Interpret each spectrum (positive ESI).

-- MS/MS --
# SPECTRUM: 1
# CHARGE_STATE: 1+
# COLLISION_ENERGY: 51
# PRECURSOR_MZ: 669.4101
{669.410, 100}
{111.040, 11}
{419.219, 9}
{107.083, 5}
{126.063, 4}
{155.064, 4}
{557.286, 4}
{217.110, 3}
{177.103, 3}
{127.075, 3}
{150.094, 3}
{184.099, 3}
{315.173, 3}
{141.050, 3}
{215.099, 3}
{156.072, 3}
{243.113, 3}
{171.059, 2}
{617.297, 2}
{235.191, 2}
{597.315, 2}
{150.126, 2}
Fragments with one fitting formula: 150.126 C10H16N+, 127.075 C7H11O2+. tR 8.8 min.

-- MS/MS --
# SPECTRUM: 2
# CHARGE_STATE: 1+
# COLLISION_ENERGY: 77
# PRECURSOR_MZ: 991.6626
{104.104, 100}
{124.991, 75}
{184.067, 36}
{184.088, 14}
Tentative composition C48H101N2O14P2+. This ion alone may not settle the call. tR 8.8 min.

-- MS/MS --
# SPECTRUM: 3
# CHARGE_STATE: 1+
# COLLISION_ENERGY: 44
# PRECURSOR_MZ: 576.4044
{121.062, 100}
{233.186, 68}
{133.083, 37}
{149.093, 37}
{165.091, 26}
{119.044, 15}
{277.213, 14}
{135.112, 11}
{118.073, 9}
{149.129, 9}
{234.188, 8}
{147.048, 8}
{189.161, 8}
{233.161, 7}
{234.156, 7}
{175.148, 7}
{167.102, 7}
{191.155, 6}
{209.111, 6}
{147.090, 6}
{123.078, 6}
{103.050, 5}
Fragments with one fitting formula: 165.091 C10H13O2+, 147.090 C9H11N2+, 103.050 C3H7N2O2+. tR 8.7 min.

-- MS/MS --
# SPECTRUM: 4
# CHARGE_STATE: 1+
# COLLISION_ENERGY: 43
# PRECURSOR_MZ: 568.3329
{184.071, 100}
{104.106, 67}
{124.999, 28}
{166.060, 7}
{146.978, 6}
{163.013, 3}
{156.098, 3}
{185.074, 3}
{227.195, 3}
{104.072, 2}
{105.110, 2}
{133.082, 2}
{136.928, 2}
C30H51NO7P+; most likely C30H50NO7P as [M+H]+. No structure assigned. Likely class: Glycerophospholipids. tR 8.8 min.
Peak assignments: 184.071 C5H15NO4P+; 124.999 C2H6O4P+; 104.106 C5H14NO+

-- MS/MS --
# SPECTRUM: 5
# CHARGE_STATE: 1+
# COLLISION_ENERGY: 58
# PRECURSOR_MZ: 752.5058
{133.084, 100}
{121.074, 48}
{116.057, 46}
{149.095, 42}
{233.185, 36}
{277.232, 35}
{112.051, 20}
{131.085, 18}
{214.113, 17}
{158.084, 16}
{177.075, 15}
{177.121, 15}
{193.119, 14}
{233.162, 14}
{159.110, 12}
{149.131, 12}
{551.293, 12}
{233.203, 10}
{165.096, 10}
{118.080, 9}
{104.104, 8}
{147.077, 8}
Fragments with one fitting formula: 149.131 C11H17+, 131.085 C10H11+. tR 8.9 min.

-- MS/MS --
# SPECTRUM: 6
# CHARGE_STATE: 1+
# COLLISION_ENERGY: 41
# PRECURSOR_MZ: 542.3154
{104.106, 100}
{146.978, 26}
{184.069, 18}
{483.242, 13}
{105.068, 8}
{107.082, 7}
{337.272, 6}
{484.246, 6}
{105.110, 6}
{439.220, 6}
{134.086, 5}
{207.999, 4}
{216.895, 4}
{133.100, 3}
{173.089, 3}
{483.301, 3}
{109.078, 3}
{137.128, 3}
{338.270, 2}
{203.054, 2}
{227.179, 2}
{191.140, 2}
Probably LPC 18:2, C26H50NO7P, as [M+Na]+. tR 8.7 min.
Peak assignments: 483.242 C23H41NaO7P+ (C3H9N lost); 439.220 C21H37NaO6P+; 337.272 C21H37O3+; 104.106 C5H14NO+

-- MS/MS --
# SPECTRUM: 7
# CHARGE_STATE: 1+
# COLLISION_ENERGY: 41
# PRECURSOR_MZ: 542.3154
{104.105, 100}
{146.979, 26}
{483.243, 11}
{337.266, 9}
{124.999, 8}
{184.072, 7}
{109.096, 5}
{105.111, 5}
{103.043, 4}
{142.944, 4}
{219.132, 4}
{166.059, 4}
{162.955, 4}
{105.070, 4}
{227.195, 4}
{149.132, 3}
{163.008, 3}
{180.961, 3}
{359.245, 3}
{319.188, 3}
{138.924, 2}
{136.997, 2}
Probably LPC 18:2, C26H50NO7P, as [M+Na]+. A better scan would help confirm this. tR 8.9 min.
Peak assignments: 483.243 C23H41NaO7P+ (C3H9N lost); 104.105 C5H14NO+

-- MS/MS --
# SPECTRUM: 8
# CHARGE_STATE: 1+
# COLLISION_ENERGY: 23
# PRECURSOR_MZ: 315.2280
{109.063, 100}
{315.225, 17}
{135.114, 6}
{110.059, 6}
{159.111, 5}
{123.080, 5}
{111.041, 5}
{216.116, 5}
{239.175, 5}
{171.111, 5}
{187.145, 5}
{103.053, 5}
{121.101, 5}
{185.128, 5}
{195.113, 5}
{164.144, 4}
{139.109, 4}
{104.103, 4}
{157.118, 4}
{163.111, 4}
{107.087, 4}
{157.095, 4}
[M+H]+ of C21H30O2; a weak lead is progesterone, CC(=O)C1CCC2C3CCC4=CC(=O)CCC4(C)C3CCC12C or something close to it. A better scan would help confirm this. tR 8.7 min.
Peak assignments: 163.111 C11H15O+; 123.080 C8H11O+; 121.101 C9H13+; 109.063 C7H9O+; 103.053 C8H7+
Ranked candidates for C21H30O2 [M+H]+: progesterone, CC(=O)C1CCC2C3CCC4=CC(=O)CCC4(C)C3CCC12C, p=47%; CC(=O)C1CCC2C1CCC1(C)C2CCC2=CC(=O)CCC21C, p=14%; C=C1CCC(O)CC1=CC=C1CCCC2(C)C(C(C)=O)CCC12, p=9%; CC(C)C12CCC3C(CCC4=CC(=O)CCC43C)C1CCC2=O, p=5%; CC(=O)C1CCC2C3CCC4=CCC(=O)CC4(C)C3CCC12C, p=3%; something else, p=22%

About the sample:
Organism: Homo sapiens
Acquired on: Agilent 6550 QTOF
Material: follicular fluid
Method: RPLC positive mode
Sample: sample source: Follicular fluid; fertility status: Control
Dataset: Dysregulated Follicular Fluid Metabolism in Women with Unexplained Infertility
